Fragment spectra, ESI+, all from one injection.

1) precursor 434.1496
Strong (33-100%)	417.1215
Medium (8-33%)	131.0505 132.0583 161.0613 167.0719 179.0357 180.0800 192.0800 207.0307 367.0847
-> Tentatively Cleomiscosin C, COc1cc(C2Oc3c(OC)cc4ccc(=O)oc4c3OC2CO)cc(OC)c1O or a related isomer (C21H20O9, [M+NH4]+). This scan alone may not settle the call. Elutes at 5.0 min.
Candidates for C21H20O9 [M+NH4]+, with the chance of each: Cleomiscosin C, COc1cc(C2Oc3c(OC)cc4ccc(=O)oc4c3OC2CO)cc(OC)c1O 19% | Clemiscosin D, COc1cc(C2Oc3c(c(OC)cc4ccc(=O)oc34)OC2CO)cc(OC)c1O 5% | not listed 76%
Peak assignments: 131.0505: C9H7O+ | 161.0613: C10H9O2+ | 167.0719: C9H11O3+ | 179.0357: C9H7O4+ | 180.0800: C13H10N+ | 192.0800: C14H10N+ | 207.0307: C10H7O5+ | 367.0847: C20H15O7+ (loss of CH9NO2) | 417.1215: C21H21O9+ (loss of NH3)

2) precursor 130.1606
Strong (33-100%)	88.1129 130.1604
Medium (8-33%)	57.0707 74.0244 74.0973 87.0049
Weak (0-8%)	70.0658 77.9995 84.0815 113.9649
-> The ion is C8H20N+. Class: Organonitrogen compounds. This scan alone may not settle the call. Elutes at 5.0 min.
Peak assignments: 57.0707: C4H9+ (loss of C4H11N) | 74.0973: C4H12N+ (loss of C4H8) | 88.1129: C5H14N+ (loss of C3H6) | 130.1604: C8H20N+ (precursor)

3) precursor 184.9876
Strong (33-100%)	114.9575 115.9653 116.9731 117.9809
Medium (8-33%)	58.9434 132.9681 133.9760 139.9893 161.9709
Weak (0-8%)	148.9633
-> Reads as inorganic or metal-containing ion. Elutes at 5.0 min.

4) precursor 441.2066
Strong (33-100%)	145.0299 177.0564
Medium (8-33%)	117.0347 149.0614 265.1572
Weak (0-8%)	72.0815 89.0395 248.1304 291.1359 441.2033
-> [M+H]+ of C24H28N2O6, probably Diferuloyl putrescine, COc1cc(C=CC(=O)NCCCCNC(=O)C=Cc2ccc(O)c(OC)c2)ccc1O. Class: Cinnamic acids and derivatives. This scan alone may not settle the call. Elutes at 4.9 min.
Candidates for C24H28N2O6 [M+H]+, with the chance of each: Diferuloyl putrescine, COc1cc(C=CC(=O)NCCCCNC(=O)C=Cc2ccc(O)c(OC)c2)ccc1O 73% | not listed 27%
Peak assignments: 89.0395: C7H5+ | 117.0347: C8H5O+ | 145.0299: C9H5O2+ | 149.0614: C9H9O2+ | 177.0564: C10H9O3+ feruloyl acylium | 441.2033: C24H29N2O6+ (precursor)

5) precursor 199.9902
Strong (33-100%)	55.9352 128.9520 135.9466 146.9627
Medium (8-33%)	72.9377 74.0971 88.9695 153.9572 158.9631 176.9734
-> Reads as inorganic or metal-containing ion. Elutes at 5.0 min.

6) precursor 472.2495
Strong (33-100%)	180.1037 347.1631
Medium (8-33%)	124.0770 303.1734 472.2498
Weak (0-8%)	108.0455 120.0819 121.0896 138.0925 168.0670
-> Ion formula probably C25H34N3O6+. This scan alone may not settle the call. Elutes at 5.1 min.
Peak assignments: 108.0455: C6H6NO+ | 120.0819: C8H10N+ | 124.0770: C7H10NO+ | 138.0925: C8H12NO+ | 168.0670: C8H10NO3+ | 180.1037: C10H14NO2+ | 472.2498: C25H34N3O6+ (precursor)

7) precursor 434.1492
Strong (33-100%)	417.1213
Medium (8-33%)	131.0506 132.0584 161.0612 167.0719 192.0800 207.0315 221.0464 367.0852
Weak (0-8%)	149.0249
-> Tentatively Cleomiscosin C, COc1cc(C2Oc3c(OC)cc4ccc(=O)oc4c3OC2CO)cc(OC)c1O or a related isomer (C21H20O9, [M+NH4]+). This scan alone may not settle the call. Elutes at 5.1 min.
Candidates for C21H20O9 [M+NH4]+, with the chance of each: Cleomiscosin C, COc1cc(C2Oc3c(OC)cc4ccc(=O)oc4c3OC2CO)cc(OC)c1O 19% | Clemiscosin D, COc1cc(C2Oc3c(c(OC)cc4ccc(=O)oc34)OC2CO)cc(OC)c1O 5% | not listed 76%
Peak assignments: 131.0506: C9H7O+ | 149.0249: C8H5O3+ | 161.0612: C10H9O2+ | 167.0719: C9H11O3+ | 192.0800: C14H10N+ | 221.0464: C11H9O5+ | 367.0852: C20H15O7+ (loss of CH9NO2) | 417.1213: C21H21O9+ (loss of NH3)

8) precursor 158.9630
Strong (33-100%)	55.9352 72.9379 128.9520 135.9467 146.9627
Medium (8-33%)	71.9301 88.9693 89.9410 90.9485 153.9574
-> Reads as inorganic or metal-containing ion. Elutes at 4.9 min.

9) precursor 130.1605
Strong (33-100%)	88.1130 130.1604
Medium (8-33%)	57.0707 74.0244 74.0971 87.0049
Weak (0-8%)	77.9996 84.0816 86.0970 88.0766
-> The ion is C8H20N+. Class: Organonitrogen compounds. This scan alone may not settle the call. Elutes at 4.9 min.
Peak assignments: 57.0707: C4H9+ (loss of C4H11N) | 74.0971: C4H12N+ (loss of C4H8) | 86.0970: C5H12N+ (loss of C3H8) | 88.1130: C5H14N+ (loss of C3H6) | 130.1604: C8H20N+ (precursor)

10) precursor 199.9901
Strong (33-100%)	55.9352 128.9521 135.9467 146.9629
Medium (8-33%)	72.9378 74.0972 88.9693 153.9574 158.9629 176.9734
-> Reads as inorganic or metal-containing ion. Elutes at 5.0 min.

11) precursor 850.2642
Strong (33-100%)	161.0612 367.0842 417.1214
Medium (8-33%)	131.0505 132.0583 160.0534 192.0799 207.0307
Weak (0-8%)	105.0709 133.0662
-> Likely formula C21H20O9 ([2M+NH4]+, ion C42H44NO18+). Another ion of the same compound would help confirm this. Elutes at 5.1 min.
Peak assignments: 105.0709: C8H9+ | 131.0505: C9H7O+ | 133.0662: C9H9O+ | 161.0612: C10H9O2+ | 192.0799: C14H10N+ | 207.0307: C10H7O5+

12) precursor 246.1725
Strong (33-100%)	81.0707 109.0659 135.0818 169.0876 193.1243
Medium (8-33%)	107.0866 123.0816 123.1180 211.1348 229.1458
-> Ion formula probably C12H24NO4+. Another ion of the same compound would help confirm this. Elutes at 4.9 min.
Peak assignments: 81.0707: C6H9+ (loss of C6H15NO4) | 107.0866: C8H11+ (loss of C4H13NO4) | 109.0659: C7H9O+ (loss of C5H15NO3) | 123.0816: C8H11O+ (loss of C4H13NO3) | 123.1180: C9H15+ (loss of C3H9NO4) | 135.0818: C9H11O+ (loss of C3H13NO3) | 169.0876: C9H13O3+ (loss of C3H11NO) | 193.1243: C12H17O2+ (loss of 2 H2O + NH3) | 211.1348: C12H19O3+ (loss of H2O + NH3) | 229.1458: C12H21O4+ (loss of NH3)

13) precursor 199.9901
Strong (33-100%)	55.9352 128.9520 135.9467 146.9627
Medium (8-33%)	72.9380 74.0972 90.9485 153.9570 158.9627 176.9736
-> Reads as inorganic or metal-containing ion. Elutes at 4.8 min.

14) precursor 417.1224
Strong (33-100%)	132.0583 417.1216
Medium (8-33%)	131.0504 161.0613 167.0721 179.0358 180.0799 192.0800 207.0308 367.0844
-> Tentatively Cleomiscosin C, COc1cc(C2Oc3c(OC)cc4ccc(=O)oc4c3OC2CO)cc(OC)c1O or a related isomer (C21H20O9, [M+H]+). Class: Coumarinolignans. This scan alone may not settle the call. Elutes at 5.0 min.
Candidates for C21H20O9 [M+H]+, with the chance of each: Cleomiscosin C, COc1cc(C2Oc3c(OC)cc4ccc(=O)oc4c3OC2CO)cc(OC)c1O 35% | Clemiscosin D, COc1cc(C2Oc3c(c(OC)cc4ccc(=O)oc34)OC2CO)cc(OC)c1O 16% | not listed 49%
Peak assignments: 131.0504: C9H7O+ | 161.0613: C10H9O2+ | 167.0721: C9H11O3+ | 179.0358: C9H7O4+ | 207.0308: C10H7O5+ | 367.0844: C20H15O7+ (loss of CH6O2) | 417.1216: C21H21O9+ (precursor)

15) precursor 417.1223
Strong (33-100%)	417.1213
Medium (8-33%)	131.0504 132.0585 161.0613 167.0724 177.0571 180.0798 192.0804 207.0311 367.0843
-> Tentatively Cleomiscosin C, COc1cc(C2Oc3c(OC)cc4ccc(=O)oc4c3OC2CO)cc(OC)c1O or a related isomer (C21H20O9, [M+H]+). Class: Coumarinolignans. This scan alone may not settle the call. Elutes at 5.1 min.
Candidates for C21H20O9 [M+H]+, with the chance of each: Cleomiscosin C, COc1cc(C2Oc3c(OC)cc4ccc(=O)oc4c3OC2CO)cc(OC)c1O 39% | Clemiscosin D, COc1cc(C2Oc3c(c(OC)cc4ccc(=O)oc34)OC2CO)cc(OC)c1O 18% | COc1cc2ccc(=O)oc2c2c1OC(CO)C(c1ccc(O)c(OC)c1OC)O2 3% | not listed 40%
Peak assignments: 131.0504: C9H7O+ | 161.0613: C10H9O2+ | 167.0724: C9H11O3+ | 177.0571: C10H9O3+ | 207.0311: C10H7O5+ | 367.0843: C20H15O7+ (loss of CH6O2) | 417.1213: C21H21O9+ (precursor)

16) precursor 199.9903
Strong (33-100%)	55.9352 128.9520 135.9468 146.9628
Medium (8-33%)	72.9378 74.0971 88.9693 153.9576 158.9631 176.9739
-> Reads as inorganic or metal-containing ion. Elutes at 5.1 min.

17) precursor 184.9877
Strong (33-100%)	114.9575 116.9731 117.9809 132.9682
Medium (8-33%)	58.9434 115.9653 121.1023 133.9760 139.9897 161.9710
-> Reads as inorganic or metal-containing ion. Elutes at 4.9 min.

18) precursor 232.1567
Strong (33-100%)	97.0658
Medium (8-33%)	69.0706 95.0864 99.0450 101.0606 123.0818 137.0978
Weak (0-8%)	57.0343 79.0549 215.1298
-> Likely formula C11H18O4 ([M+NH4]+, ion C11H22NO4+). This scan alone may not settle the call. Elutes at 5.1 min.
Peak assignments: 57.0343: C3H5O+ (loss of C8H17NO3) | 69.0706: C5H9+ (loss of C6H13NO4) | 79.0549: C6H7+ (loss of C5H15NO4) | 95.0864: C7H11+ (loss of C4H11NO4) | 97.0658: C6H9O+ (loss of C5H13NO3) | 99.0450: C5H7O2+ (loss of C6H15NO2) | 101.0606: C5H9O2+ (loss of C6H13NO2) | 123.0818: C8H11O+ (loss of C3H11NO3) | 137.0978: C9H13O+ (loss of C2H9NO3) | 215.1298: C11H19O4+ (loss of NH3)

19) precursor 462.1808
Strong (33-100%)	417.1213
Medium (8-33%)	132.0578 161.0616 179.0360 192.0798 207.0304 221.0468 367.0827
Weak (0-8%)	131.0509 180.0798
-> Likely formula C23H24O9 ([M+NH4]+, ion C23H28NO9+). Elutes at 5.1 min.
Candidates for C23H24O9 [M+NH4]+, with the chance of each: CCOc1c(OC)cc(C2Oc3c(OC)cc4ccc(=O)oc4c3OC2CO)cc1OC (in silico) 18% | not listed 82%
Peak assignments: 131.0509: C9H7O+ | 161.0616: C10H9O2+ | 179.0360: C9H7O4+ | 180.0798: C13H10N+ | 192.0798: C14H10N+ | 207.0304: C10H7O5+ | 221.0468: C11H9O5+ | 367.0827: C20H15O7+ (loss of C3H13NO2) | 417.1213: C21H21O9+ (loss of C2H7N)

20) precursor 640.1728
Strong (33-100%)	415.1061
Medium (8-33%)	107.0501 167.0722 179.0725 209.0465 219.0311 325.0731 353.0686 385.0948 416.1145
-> Likely formula C31H26O14 ([M+NH4]+, ion C31H30NO14+). This scan alone may not settle the call. Elutes at 5.2 min.
Peak assignments: 107.0501: C7H7O+ | 167.0722: C9H11O3+ | 179.0725: C10H11O3+ | 209.0465: C10H9O5+ | 219.0311: C11H7O5+ | 325.0731: C18H13O6+ | 416.1145: C24H18NO6+

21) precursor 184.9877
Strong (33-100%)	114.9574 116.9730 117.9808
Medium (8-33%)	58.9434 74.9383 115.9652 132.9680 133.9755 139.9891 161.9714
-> Reads as inorganic or metal-containing ion. Elutes at 5.0 min.

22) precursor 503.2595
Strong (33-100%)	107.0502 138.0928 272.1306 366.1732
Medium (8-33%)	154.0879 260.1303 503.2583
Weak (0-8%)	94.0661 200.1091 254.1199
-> Ion formula probably C30H35N2O5+. Elutes at 4.9 min.
Peak assignments: 94.0661: C6H8N+ | 107.0502: C7H7O+ | 138.0928: C8H12NO+ | 154.0879: C8H12NO2+ | 200.1091: C13H14NO+ | 254.1199: C16H16NO2+ | 260.1303: C15H18NO3+ | 272.1306: C16H18NO3+ | 366.1732: C22H24NO4+ (loss of C8H11NO) | 503.2583: C30H35N2O5+ (precursor)

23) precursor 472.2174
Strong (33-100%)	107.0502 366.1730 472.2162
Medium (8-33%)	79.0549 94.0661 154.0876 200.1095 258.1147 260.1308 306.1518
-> The ion is C22H34NO10+. Class: Organooxygen compounds. This scan alone may not settle the call. Elutes at 4.9 min.
Peak assignments: 79.0549: C6H7+ | 107.0502: C7H7O+ | 154.0876: C8H12NO2+ | 200.1095: C13H14NO+ | 258.1147: C15H16NO3+ | 260.1308: C15H18NO3+ | 306.1518: C20H20NO2+ (loss of C2H14O8) | 366.1730: C15H28NO9+ (loss of C7H6O) | 472.2162: C22H34NO10+ (precursor)

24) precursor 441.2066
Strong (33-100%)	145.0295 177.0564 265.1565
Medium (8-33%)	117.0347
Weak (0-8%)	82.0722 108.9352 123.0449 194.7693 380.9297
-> [M+H]+ of C24H28N2O6; best candidate, uncertain: Diferuloyl putrescine, COc1cc(C=CC(=O)NCCCCNC(=O)C=Cc2ccc(O)c(OC)c2)ccc1O. This scan alone may not settle the call. Elutes at 5.0 min.
Candidates for C24H28N2O6 [M+H]+, with the chance of each: Diferuloyl putrescine, COc1cc(C=CC(=O)NCCCCNC(=O)C=Cc2ccc(O)c(OC)c2)ccc1O 67% | not listed 33%
Peak assignments: 117.0347: C8H5O+ | 123.0449: C7H7O2+ | 145.0295: C9H5O2+ | 177.0564: C10H9O3+

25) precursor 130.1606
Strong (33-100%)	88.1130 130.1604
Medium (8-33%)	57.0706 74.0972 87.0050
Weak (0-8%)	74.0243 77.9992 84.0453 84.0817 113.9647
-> The ion is C8H20N+. Class: Organonitrogen compounds. This scan alone may not settle the call. Elutes at 5.2 min.
Peak assignments: 57.0706: C4H9+ (loss of C4H11N) | 74.0972: C4H12N+ (loss of C4H8) | 88.1130: C5H14N+ (loss of C3H6) | 130.1604: C8H20N+ (precursor)

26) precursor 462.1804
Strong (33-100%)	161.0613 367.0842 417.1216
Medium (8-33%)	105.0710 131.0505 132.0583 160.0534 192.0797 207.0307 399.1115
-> Ion formula probably C23H28NO9+. This scan alone may not settle the call. Elutes at 5.1 min.
Peak assignments: 105.0710: C8H9+ | 131.0505: C9H7O+ | 161.0613: C10H9O2+ | 192.0797: C14H10N+ | 207.0307: C10H7O5+ | 367.0842: C20H15O7+ (loss of C3H13NO2) | 399.1115: C21H19O8+ (loss of C2H9NO) | 417.1216: C21H21O9+ (loss of C2H7N)

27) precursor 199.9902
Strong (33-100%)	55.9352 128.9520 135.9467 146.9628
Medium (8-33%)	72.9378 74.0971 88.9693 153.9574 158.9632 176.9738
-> Reads as inorganic or metal-containing ion. Elutes at 4.9 min.

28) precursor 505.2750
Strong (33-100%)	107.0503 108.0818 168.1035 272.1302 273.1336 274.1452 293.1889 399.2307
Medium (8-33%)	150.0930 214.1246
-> Ion formula probably C30H37N2O5+. Elutes at 4.9 min.
Peak assignments: 107.0503: C7H7O+ | 108.0818: C7H10N+ | 150.0930: C9H12NO+ | 168.1035: C9H14NO2+ | 214.1246: C14H16NO+ | 272.1302: C16H18NO3+ | 274.1452: C16H20NO3+

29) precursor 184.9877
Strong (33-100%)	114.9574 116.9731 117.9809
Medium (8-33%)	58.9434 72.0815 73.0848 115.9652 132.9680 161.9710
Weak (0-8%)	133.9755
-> Reads as inorganic or metal-containing ion. Elutes at 5.1 min.

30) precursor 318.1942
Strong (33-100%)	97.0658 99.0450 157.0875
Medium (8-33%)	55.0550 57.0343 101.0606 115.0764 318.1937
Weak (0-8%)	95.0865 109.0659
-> Likely formula C15H24O6 ([M+NH4]+, ion C15H28NO6+). This scan alone may not settle the call. Elutes at 5.1 min.
Peak assignments: 55.0550: C4H7+ | 57.0343: C3H5O+ | 95.0865: C7H11+ | 97.0658: C6H9O+ | 99.0450: C5H7O2+ | 101.0606: C5H9O2+ | 109.0659: C7H9O+ | 115.0764: C6H11O2+ | 157.0875: C8H13O3+ (loss of C7H15NO3) | 318.1937: C15H28NO6+ (precursor)

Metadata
Organism or sample type: Mus musculus
Instrument: Q Exactive
Title: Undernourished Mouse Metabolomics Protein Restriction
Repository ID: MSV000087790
